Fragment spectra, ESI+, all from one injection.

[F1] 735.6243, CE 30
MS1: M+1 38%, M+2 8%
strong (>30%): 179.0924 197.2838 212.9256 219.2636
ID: Tentative composition C44H83N2O6+. This ion alone may not settle the call. Some main peaks are unassigned, so the spectrum may be mixed. RT = 18.6 min

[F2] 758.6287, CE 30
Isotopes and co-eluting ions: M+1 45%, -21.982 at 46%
strong (>30%): 113.0595 [C6H9O2+] 173.0806 [C8H13O4+]
medium (5-30%): 83.0492 [C5H7O+] 85.0647 [C5H9O+] 85.1010 [C6H13+] 95.0491 [C6H7O+] 95.0858 [C7H11+] 97.1012 [C7H13+] 111.1172 [C8H15+] 114.0627 119.0860 [C9H11+] 121.1017 [C9H13+] 174.0833 184.0728 287.2387 437.3628 [C27H49O4+] 445.3307 [C28H45O4+] 639.5397
ID: Tentative composition C47H84NO6+. RT = 18.6 min

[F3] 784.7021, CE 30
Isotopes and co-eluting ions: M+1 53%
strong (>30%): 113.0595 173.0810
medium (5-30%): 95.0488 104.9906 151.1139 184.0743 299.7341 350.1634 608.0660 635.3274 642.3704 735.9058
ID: Fragments with one fitting formula: 173.0810 C8H13O4+, 113.0595 C6H9O2+, 95.0488 C6H7O+. RT = 18.6 min

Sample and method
Sample origin: Caenorhabditis elegans
Acquired on: Thermo Orbitrap ID-X Tribrid
Medium: NGM plates with OP50, 51 mM NaCl
Material: whole worms (day 1 adults)
Time: day 1 adult
Genotype: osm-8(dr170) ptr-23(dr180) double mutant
Method: positive mode lipidomics, C18
Sample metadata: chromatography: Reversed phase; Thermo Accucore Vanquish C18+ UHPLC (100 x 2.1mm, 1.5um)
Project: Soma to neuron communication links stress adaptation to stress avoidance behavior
